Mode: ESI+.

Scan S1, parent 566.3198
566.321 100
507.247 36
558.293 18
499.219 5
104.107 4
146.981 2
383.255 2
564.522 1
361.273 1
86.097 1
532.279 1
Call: C28H50NNaO7P+; most likely C28H50NO7P as [M+Na]+. No structure assigned. Likely class: Glycerophospholipids. Confidence 0.98. tR 75 s.
Annotated peaks: m/z 566.321 precursor; m/z 507.247 C25H41NaO7P+ (C3H9N lost); m/z 146.981 C2H5NaO4P+; m/z 104.107 C5H14NO+

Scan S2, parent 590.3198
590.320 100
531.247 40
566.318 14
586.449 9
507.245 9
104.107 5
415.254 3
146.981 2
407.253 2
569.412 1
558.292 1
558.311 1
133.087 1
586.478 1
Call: Tentatively the lipid LPC 22:6 (C30H50NO7P, [M+Na]+). Confidence 0.63. tR 75 s.
Annotated peaks: m/z 590.320 precursor; m/z 531.247 C27H41NaO7P+ (C3H9N lost); m/z 104.107 C5H14NO+

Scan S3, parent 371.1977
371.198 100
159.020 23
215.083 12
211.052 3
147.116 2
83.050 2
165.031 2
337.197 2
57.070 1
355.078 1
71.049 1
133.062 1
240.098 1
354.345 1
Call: Reads as metal adduct ion. Confidence 0.51. tR 78 s.

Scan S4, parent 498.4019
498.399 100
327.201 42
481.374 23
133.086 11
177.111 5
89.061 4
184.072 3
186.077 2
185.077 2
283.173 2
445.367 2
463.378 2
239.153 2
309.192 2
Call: C25H56NO8+; most likely C25H52O8 as [M+NH4]+. No structure assigned. Likely class: Organooxygen compounds. Confidence 0.96. tR 81 s.
Possible structures for C25H52O8 [M+NH4]+ (probability): CCCCCCCCCCCOCCOCCOCCOCCOCCOCCOCCO (0.30); CCCCCCCCCC(C)OCCOCCOCCOCCOCCOCCOCCO (in silico) (0.06); not listed (0.64)
Annotated peaks: m/z 498.399 precursor; m/z 481.374 C25H53O8+ (NH3 lost); m/z 327.201 C14H31O8+ (C11H25N lost); m/z 186.077 C8H12NO4+; m/z 177.111 C8H17O4+; m/z 133.086 C6H13O3+; m/z 89.061 C4H9O2+

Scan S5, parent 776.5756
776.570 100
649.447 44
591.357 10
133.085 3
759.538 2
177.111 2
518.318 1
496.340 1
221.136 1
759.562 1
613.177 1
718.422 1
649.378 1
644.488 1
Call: Tentative composition C38H82NO14+. This scan alone may not settle the call. tR 93 s.

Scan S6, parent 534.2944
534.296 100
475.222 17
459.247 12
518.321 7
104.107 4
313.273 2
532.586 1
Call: Tentatively the lipid LPC 16:0 (C24H50NO7P, [M+K]+). Confidence 0.51. tR 95 s.
Annotated peaks: m/z 534.296 precursor; m/z 475.222 C21H41KO7P+ (C3H9N lost); m/z 313.273 C19H37O3+; m/z 104.107 C5H14NO+

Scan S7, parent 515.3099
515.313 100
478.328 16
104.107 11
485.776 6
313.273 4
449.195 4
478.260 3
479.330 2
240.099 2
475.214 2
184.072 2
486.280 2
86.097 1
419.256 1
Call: Fragments with one fitting formula: 104.107 C5H14NO+, 86.097 C5H12N+. Possible markers: 104.107 (choline). tR 102 s.

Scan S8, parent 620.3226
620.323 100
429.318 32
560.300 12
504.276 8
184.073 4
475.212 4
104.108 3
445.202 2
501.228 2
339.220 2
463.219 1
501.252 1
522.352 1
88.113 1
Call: Fragments with one fitting formula: 104.108 C5H14NO+. Ranked ion formulas (unconfirmed): C36H46NO8+, score 0.10. tR 107 s.

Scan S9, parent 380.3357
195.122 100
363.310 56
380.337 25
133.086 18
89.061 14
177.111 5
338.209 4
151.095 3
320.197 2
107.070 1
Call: [M+NH4]+ of C20H42O5; probably 3,6,9,12-Tetraoxatetracosan-1-ol, CCCCCCCCCCCCOCCOCCOCCOCCO or a near isomer. Likely class: Organooxygen compounds. Confidence 0.79. tR 109 s.
Possible structures for C20H42O5 [M+NH4]+ (probability): 3,6,9,12-Tetraoxatetracosan-1-ol, CCCCCCCCCCCCOCCOCCOCCOCCO (0.79); 2-[2-[2-[2-(3-methylundecoxy)ethoxy]ethoxy]ethoxy]ethanol, CCCCCCCCC(C)CCOCCOCCOCCOCCO (0.04); not listed (0.17)
Annotated peaks: m/z 380.337 precursor; m/z 363.310 C20H43O5+ (NH3 lost); m/z 195.122 C8H19O5+ (C12H27N lost)

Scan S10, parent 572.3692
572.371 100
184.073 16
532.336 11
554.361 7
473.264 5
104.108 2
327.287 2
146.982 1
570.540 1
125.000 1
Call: Likely the lipid LPC 22:4 (C30H54NO7P, [M+H]+). Confidence 0.72. tR 110 s.
Annotated peaks: m/z 572.371 precursor; m/z 554.361 C30H53NO6P+ (H2O lost); m/z 184.073 C5H15NO4P+; m/z 125.000 C2H6O4P+; m/z 104.108 C5H14NO+

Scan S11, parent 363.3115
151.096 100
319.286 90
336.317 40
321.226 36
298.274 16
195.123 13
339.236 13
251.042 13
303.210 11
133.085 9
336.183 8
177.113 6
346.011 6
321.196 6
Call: C20H43O5+; most likely C20H42O5 as [M+H]+. No structure assigned. Likely class: Organooxygen compounds. This scan alone may not settle the call. Confidence 0.88. tR 111 s.
Possible structures for C20H42O5 [M+H]+ (probability): 3,6,9,12-Tetraoxatetracosan-1-ol, CCCCCCCCCCCCOCCOCCOCCOCCO (0.30); 2-[2-[2-(2-dodecan-2-yloxyethoxy)ethoxy]ethoxy]ethanol, CCCCCCCCCCC(C)OCCOCCOCCOCCO (0.06); not listed (0.64)
Annotated peaks: m/z 319.286 C18H39O4+ (C2H4O lost); m/z 195.123 C8H19O5+ (C12H24 lost); m/z 151.096 C6H15O4+

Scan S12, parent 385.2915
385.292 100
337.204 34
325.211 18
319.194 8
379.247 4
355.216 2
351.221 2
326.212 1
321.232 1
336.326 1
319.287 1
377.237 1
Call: Tentative composition C20H42NaO5+. This scan alone may not settle the call. tR 112 s.

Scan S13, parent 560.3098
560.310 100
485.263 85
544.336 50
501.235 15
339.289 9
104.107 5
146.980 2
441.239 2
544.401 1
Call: Composition C26H52KNO7P+; not identified further. This scan alone may not settle the call. tR 112 s.

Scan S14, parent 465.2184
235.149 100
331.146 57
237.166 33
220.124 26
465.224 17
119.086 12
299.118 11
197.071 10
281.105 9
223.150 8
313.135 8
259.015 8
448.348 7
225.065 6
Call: Fragments with one fitting formula: 119.086 C9H11+. tR 114 s.

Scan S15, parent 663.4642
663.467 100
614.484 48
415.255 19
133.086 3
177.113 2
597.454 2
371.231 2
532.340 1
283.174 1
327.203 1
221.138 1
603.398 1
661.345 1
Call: Tentative composition C33H68NaO11+. Another ion of the same compound would help confirm this. tR 116 s.

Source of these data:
Run type: pooled QC
Dataset: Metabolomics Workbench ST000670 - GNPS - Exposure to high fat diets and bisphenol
